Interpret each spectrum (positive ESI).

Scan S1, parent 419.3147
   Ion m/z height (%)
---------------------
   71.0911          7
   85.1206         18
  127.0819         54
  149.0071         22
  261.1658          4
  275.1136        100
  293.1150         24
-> Tentative composition C26H43O4+. This scan alone may not settle the call. Much of the strong signal is not assigned to this ion. Observed at 13.9 min.

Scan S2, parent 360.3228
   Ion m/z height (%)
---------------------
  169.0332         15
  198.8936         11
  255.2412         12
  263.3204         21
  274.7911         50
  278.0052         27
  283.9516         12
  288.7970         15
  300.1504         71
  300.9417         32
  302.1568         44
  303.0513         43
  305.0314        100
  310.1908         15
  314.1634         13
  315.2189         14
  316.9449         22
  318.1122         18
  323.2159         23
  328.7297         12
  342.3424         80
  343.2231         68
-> Ion formula C22H43NNaO+; adduct and structure open. This ion alone may not settle the call. Observed at 13.9 min.

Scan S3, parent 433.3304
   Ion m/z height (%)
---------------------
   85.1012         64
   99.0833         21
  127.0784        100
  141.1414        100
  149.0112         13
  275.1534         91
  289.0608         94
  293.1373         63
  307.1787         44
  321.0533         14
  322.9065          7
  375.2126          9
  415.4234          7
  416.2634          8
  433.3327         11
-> Tentative composition C27H45O4+. This scan alone may not settle the call. Much of the strong signal is not assigned to this ion. Observed at 14.0 min.

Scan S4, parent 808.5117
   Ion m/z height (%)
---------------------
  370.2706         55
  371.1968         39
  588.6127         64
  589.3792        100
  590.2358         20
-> Tentative composition C48H69N3NaO6+. The selected precursor is its M+2 isotope peak. Confidence 0.73. Observed at 14.2 min.

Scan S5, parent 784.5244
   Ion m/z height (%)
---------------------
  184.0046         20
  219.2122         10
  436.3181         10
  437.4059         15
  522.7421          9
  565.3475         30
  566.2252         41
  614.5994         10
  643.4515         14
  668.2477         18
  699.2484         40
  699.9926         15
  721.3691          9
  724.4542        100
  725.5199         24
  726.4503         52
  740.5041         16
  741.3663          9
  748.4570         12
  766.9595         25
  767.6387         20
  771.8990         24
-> Tentative composition C48H70N3O6+. This ion alone may not settle the call. Observed at 14.3 min.

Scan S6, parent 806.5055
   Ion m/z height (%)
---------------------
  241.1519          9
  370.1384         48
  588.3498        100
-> Tentative composition C48H69N3NaO6+. This scan alone may not settle the call. Observed at 14.4 min.

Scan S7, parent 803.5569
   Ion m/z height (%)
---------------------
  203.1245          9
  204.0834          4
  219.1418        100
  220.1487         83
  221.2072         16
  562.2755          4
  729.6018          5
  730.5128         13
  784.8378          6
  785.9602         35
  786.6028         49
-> Tentative composition C48H73N4O6+. The selected precursor is its M+2 isotope peak. Observed at 14.4 min.

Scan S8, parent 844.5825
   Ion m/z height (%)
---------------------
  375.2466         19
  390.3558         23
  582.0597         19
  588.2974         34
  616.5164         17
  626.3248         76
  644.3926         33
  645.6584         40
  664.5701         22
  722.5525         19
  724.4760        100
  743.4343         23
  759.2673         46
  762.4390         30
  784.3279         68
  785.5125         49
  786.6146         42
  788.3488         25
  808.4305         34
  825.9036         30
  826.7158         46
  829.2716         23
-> Tentative composition C49H83NO8P+. This scan alone may not settle the call. Much of the strong signal is not assigned to this ion. Observed at 14.4 min.

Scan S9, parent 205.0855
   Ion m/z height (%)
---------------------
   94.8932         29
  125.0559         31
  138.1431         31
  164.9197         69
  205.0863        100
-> Tentative composition C12H13O3+. This scan alone may not settle the call. Observed at 14.4 min.

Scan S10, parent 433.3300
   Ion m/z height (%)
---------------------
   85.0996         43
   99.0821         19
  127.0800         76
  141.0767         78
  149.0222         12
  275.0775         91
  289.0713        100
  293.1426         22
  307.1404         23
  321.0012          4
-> Tentative composition C27H45O4+. This scan alone may not settle the call. Much of the strong signal is not assigned to this ion. Observed at 14.4 min.

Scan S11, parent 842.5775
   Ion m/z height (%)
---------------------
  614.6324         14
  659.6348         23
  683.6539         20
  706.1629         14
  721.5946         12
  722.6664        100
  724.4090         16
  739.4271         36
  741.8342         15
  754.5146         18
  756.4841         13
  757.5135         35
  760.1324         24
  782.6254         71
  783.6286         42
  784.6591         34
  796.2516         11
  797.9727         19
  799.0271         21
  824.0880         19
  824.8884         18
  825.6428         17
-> Tentative composition C50H76N5O6+. This ion alone may not settle the call. Much of the strong signal is not assigned to this ion. Observed at 14.5 min.

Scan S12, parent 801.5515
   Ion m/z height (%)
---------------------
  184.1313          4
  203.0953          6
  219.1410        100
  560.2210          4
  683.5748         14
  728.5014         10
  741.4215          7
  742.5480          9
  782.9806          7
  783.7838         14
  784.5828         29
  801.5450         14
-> Tentative composition C48H73N4O6+. This scan alone may not settle the call. Much of the strong signal is not assigned to this ion. Observed at 14.5 min.

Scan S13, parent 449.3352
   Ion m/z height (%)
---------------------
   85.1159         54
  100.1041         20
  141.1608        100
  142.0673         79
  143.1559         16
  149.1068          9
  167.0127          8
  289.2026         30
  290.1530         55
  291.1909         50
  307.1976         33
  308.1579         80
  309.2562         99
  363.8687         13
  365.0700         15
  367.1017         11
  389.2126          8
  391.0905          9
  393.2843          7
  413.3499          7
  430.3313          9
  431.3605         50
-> Tentative composition C26H45N2O4+. This scan alone may not settle the call. Much of the strong signal is not assigned to this ion. Observed at 14.7 min.

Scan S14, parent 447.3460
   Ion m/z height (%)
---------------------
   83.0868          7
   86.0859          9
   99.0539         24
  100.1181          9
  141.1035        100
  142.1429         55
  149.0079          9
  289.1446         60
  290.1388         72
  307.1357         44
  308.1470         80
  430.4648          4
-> Tentative composition C28H47O4+. This scan alone may not settle the call. Much of the strong signal is not assigned to this ion. Observed at 14.8 min.

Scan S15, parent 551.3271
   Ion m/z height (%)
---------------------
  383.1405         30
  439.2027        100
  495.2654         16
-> Likely formula C34H47O4P ([M+H]+, ion C34H48O4P+). Likely class: Organic phosphoric acids and derivatives. Confidence 0.90. Observed at 15.0 min.
Chance of each structure for C34H47O4P [M+H]+: bis(2,4-ditert-butylphenyl) phenyl phosphate, CC(C)(C)c1ccc(OP(=O)(Oc2ccccc2)Oc2ccc(C(C)(C)C)cc2C(C)(C)C)c(C(C)(C)C)c1 (54%); none of these (46%)
Peak assignments: 495.2654 C30H40O4P+ (loss of C4H8); 439.2027 C26H32O4P+ (loss of C8H16); 383.1405 C22H24O4P+ (loss of C12H24)

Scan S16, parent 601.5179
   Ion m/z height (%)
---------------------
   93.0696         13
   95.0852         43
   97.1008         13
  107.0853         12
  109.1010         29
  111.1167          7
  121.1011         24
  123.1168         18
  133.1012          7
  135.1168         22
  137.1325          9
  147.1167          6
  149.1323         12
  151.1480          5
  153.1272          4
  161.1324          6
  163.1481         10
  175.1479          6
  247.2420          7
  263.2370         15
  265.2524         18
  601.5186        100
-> Likely formula C39H70O5 ([M+H-H2O]+, ion C39H69O4+). Confidence 0.84. Observed at 15.3 min.
Peak assignments: 601.5186 precursor; 265.2524 C18H33O+; 263.2370 C18H31O+; 247.2420 C18H31+; 175.1479 C13H19+; 163.1481 C12H19+; 161.1324 C12H17+; 153.1272 C10H17O+; 151.1480 C11H19+; 149.1323 C11H17+; 147.1167 C11H15+; 137.1325 C10H17+; 135.1168 C10H15+; 133.1012 C10H13+; 123.1168 C9H15+; 121.1011 C9H13+; 111.1167 C8H15+; 109.1010 C8H13+; 107.0853 C8H11+; 97.1008 C7H13+; 95.0852 C7H11+; 93.0696 C7H9+

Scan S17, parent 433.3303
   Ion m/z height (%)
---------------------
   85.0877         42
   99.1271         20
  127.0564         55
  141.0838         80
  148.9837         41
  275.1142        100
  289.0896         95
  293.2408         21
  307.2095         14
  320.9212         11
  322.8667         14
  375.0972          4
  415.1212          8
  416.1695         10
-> Tentative composition C27H45O4+. This scan alone may not settle the call. Much of the strong signal is not assigned to this ion. Observed at 15.3 min.

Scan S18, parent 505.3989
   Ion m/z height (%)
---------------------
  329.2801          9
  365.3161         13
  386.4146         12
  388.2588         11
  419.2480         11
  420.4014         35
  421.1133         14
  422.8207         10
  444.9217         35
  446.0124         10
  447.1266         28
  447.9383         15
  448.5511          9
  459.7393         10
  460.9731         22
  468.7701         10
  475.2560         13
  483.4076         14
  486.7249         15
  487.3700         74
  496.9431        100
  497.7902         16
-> Reads as siloxane background ion. This scan alone may not settle the call. Confidence 0.93. Observed at 15.4 min.

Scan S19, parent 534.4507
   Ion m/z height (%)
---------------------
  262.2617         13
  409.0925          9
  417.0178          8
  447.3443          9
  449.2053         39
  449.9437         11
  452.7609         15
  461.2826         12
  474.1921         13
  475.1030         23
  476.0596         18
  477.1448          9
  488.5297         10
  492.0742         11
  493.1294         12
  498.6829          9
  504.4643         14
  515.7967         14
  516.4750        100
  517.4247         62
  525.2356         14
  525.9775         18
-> Tentative composition C33H60NO4+. Much of the strong signal is not assigned to this ion. Observed at 15.5 min.

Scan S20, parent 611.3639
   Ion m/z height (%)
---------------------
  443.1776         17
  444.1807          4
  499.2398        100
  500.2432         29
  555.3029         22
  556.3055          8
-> Tentative composition C40H52O3P+. Likely class: Benzene and substituted derivatives. Confidence 0.66. Observed at 15.6 min.
Chance of each structure for C40H51O3P [M+H]+: CC(C)(C)c1ccc(OP(Oc2ccc(-c3ccccc3)cc2)Oc2ccc(C(C)(C)C)cc2C(C)(C)C)c(C(C)(C)C)c1 (in silico) (10%); none of these (90%)
Peak assignments: 555.3029 C36H44O3P+ (loss of C4H8); 499.2398 C32H36O3P+ (loss of C8H16); 443.1776 C28H28O3P+ (loss of C12H24)

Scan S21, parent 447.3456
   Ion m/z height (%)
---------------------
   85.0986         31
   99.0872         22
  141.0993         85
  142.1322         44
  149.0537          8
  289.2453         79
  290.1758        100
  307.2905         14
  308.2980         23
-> Tentative composition C28H47O4+. This scan alone may not settle the call. Much of the strong signal is not assigned to this ion. Observed at 15.8 min.

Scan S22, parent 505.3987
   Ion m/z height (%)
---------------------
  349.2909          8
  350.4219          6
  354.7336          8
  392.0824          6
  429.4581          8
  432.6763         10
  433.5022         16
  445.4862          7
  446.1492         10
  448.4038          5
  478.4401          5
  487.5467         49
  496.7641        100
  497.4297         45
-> Reads as siloxane background ion. This scan alone may not settle the call. Confidence 0.93. Observed at 15.8 min.

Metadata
Organism: Homo sapiens
Method: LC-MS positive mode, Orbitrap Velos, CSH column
Material: plasma
Extract: modified Folch chloroform/methanol
Title: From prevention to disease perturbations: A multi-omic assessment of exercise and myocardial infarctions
